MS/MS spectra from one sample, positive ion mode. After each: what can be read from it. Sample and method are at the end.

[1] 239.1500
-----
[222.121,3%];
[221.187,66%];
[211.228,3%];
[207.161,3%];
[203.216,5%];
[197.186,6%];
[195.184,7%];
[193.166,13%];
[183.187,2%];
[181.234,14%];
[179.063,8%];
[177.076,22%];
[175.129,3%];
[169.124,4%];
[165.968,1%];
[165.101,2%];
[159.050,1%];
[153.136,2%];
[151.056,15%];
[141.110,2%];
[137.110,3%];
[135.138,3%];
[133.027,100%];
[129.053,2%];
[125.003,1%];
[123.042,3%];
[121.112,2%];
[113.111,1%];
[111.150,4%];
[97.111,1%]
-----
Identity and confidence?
Tentative composition C10H23O6+. This scan alone may not settle the call. Much of the strong signal is not assigned to this ion. RT 162 s.

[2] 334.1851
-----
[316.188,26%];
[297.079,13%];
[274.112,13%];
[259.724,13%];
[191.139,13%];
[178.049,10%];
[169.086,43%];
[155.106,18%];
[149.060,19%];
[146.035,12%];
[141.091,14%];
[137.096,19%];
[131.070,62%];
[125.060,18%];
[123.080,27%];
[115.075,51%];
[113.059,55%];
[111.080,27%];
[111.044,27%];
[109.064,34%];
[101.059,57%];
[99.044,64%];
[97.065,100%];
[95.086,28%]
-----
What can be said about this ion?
Tentative composition C15H28NO7+. The call may need more than this one scan. RT 151 s.
Annotated peaks: 95.086 C7H11+; 97.065 C6H9O+; 99.044 C5H7O2+; 101.059 C5H9O2+; 109.064 C7H9O+; 111.044 C6H7O2+; 111.080 C7H11O+; 113.059 C6H9O2+; 115.075 C6H11O2+; 123.080 C8H11O+; 125.060 C7H9O2+; 131.070 C6H11O3+; 137.096 C9H13O+; 141.091 C8H13O2+; 149.060 C9H9O2+; 155.106 C9H15O2+; 169.086 C9H13O3+; 178.049 C9H8NO3+

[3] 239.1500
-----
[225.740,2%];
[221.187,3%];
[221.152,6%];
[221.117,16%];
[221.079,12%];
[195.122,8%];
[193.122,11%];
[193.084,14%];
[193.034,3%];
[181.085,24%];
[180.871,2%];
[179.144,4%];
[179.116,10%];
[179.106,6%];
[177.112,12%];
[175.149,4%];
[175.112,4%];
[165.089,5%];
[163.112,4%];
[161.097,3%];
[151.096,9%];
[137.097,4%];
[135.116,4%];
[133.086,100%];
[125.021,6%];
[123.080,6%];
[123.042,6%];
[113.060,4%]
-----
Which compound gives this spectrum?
[M+H]+ of C10H22O6; a weak lead is pentaethylene glycol, OCCOCCOCCOCCOCCO or something close to it. This scan alone may not settle the call. RT 161 s.
Annotated peaks: 123.080 C8H11O+; 133.086 C6H13O3+; 137.097 C9H13O+; 151.096 C6H15O4+ loss of C4H8O2; 177.112 C8H17O4+ loss of C2H6O2; 195.122 C8H19O5+ loss of C2H4O
Candidates for C10H22O6 [M+H]+, with the chance of each: pentaethylene glycol, OCCOCCOCCOCCOCCO 0.27; other 0.73

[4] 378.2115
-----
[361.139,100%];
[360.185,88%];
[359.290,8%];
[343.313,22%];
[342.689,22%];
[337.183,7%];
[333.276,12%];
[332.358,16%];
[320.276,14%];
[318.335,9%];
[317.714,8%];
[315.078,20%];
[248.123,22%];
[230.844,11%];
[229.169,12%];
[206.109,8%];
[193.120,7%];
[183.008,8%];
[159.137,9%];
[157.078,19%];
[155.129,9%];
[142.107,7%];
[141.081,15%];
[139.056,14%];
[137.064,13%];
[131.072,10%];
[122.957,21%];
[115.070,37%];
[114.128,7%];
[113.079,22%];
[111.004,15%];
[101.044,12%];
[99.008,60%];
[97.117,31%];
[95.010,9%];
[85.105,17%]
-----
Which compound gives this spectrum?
By mass alone: 114.128 C7H16N+, 99.008 C4H3O3+. Formula: undetermined. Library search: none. RT 147 s.

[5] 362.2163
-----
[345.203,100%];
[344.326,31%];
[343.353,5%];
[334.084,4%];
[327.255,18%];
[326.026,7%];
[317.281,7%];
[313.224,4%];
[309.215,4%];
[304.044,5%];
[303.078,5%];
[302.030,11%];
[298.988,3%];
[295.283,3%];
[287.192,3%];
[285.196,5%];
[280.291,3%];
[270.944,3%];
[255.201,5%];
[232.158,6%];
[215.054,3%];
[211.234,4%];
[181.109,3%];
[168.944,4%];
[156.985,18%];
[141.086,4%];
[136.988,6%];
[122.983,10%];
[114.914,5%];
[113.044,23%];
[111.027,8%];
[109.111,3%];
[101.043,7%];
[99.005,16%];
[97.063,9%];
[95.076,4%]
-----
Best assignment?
Ion formula C17H32NO7+; adduct and structure open. This scan alone may not settle the call. Much of the strong signal is not assigned to this ion. RT 149 s.

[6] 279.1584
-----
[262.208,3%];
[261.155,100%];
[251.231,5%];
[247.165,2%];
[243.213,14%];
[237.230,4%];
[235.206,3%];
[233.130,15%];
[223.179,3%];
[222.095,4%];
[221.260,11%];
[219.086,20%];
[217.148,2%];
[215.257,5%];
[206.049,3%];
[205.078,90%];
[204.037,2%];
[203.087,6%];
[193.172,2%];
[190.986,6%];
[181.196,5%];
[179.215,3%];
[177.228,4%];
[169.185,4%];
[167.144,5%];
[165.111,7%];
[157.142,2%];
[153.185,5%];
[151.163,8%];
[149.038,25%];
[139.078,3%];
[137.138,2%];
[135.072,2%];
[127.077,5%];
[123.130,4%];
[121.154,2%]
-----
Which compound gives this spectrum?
Ion formula C16H23O4+; adduct and structure open. This scan alone may not settle the call. Much of the strong signal is not assigned to this ion. RT 170 s.

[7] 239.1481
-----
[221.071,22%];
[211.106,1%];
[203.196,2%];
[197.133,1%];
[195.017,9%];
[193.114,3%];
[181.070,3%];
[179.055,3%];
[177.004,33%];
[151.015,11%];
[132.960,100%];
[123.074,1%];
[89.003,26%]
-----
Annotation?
Ion formula C10H23O6+; adduct and structure open. This scan alone may not settle the call. Much of the strong signal is not assigned to this ion. RT 148 s.

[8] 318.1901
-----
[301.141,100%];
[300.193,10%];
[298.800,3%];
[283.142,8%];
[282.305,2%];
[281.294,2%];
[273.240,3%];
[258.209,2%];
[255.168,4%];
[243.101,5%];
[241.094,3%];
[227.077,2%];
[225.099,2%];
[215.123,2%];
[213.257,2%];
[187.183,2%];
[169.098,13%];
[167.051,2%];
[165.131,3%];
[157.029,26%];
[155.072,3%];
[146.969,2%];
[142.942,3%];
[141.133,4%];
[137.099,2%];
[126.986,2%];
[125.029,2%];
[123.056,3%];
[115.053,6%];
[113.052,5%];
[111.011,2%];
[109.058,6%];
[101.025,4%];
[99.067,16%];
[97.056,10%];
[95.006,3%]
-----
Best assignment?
Ion formula C15H28NO6+; adduct and structure open. This scan alone may not settle the call. Much of the strong signal is not assigned to this ion. RT 180 s.

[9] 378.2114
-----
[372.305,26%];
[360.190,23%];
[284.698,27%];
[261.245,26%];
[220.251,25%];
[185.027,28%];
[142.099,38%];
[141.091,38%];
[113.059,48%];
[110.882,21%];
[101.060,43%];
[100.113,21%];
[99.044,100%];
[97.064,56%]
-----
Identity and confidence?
By mass alone: 100.113 C6H14N+. Candidate ion formulas, none certain: C17H32NO8+, score 0.38. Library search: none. RT 170 s.

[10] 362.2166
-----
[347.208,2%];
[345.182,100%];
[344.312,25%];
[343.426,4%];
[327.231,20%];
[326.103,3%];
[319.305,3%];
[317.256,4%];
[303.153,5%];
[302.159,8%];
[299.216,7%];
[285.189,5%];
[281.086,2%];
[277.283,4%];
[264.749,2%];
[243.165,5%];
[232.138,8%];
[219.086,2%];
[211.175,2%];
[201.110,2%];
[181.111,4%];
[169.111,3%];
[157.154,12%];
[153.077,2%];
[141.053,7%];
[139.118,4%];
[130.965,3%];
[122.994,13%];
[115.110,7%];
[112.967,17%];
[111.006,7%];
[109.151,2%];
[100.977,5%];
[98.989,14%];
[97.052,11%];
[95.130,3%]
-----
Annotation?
Ion formula C17H32NO7+; adduct and structure open. This scan alone may not settle the call. Much of the strong signal is not assigned to this ion. RT 173 s.

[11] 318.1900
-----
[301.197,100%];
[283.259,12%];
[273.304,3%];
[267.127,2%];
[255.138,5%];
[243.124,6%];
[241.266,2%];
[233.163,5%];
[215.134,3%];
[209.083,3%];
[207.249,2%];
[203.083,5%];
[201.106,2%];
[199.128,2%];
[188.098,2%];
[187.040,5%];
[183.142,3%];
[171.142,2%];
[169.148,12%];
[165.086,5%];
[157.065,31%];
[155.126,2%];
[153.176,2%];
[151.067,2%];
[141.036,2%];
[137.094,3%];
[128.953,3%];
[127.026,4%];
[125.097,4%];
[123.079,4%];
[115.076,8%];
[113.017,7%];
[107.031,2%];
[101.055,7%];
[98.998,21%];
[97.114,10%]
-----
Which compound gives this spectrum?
Ion formula C15H28NO6+; adduct and structure open. This scan alone may not settle the call. Much of the strong signal is not assigned to this ion. RT 167 s.

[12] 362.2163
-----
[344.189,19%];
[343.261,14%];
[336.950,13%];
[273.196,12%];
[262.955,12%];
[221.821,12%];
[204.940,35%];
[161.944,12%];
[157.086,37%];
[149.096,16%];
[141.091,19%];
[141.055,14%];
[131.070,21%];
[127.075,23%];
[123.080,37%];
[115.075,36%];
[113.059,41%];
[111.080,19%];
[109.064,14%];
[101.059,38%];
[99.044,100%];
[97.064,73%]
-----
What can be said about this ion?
Ion C17H32NO7+, likely [M+NH4]+ of C17H28O7; structure open. RT 148 s.
Annotated peaks: 97.064 C6H9O+; 99.044 C5H7O2+; 101.059 C5H9O2+; 109.064 C7H9O+; 111.080 C7H11O+; 113.059 C6H9O2+; 115.075 C6H11O2+; 123.080 C8H11O+; 127.075 C7H11O2+; 131.070 C6H11O3+; 141.055 C7H9O3+; 141.091 C8H13O2+; 149.096 C10H13O+; 157.086 C8H13O3+

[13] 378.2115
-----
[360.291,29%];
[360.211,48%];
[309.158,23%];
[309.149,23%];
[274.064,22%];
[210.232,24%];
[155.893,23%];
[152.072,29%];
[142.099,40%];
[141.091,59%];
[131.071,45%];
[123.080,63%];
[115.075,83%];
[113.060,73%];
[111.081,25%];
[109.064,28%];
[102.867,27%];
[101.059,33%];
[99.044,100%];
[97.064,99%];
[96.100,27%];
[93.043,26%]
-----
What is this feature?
Tentative composition C17H32NO8+. The call may need more than this one scan. RT 145 s.
Annotated peaks: 97.064 C6H9O+; 99.044 C5H7O2+; 101.059 C5H9O2+; 109.064 C7H9O+; 111.081 C7H11O+; 113.060 C6H9O2+; 115.075 C6H11O2+; 123.080 C8H11O+; 131.071 C6H11O3+; 141.091 C8H13O2+; 309.158 C16H23NO5+•

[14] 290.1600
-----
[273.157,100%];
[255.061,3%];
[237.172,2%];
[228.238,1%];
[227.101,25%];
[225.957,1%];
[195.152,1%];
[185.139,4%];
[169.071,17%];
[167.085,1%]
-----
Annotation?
Ion formula C13H24NO6+; adduct and structure open. This scan alone may not settle the call. RT 181 s.
Annotated peaks: 169.071 C5H13O6+

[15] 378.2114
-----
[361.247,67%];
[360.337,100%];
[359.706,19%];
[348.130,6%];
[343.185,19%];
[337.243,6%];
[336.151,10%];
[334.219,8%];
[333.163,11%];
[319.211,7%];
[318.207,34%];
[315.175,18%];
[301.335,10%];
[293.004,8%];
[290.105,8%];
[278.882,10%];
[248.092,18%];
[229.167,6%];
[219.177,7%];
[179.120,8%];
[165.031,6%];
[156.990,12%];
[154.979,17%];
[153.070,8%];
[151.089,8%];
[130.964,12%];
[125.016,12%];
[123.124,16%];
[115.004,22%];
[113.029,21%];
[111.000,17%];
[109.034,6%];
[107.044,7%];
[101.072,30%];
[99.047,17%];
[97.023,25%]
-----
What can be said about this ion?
By mass alone: 101.072 C4H9N2O+. Formula: undetermined. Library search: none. RT 172 s.

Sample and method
Mass spectrometer: LTQ Velos ETD
Sample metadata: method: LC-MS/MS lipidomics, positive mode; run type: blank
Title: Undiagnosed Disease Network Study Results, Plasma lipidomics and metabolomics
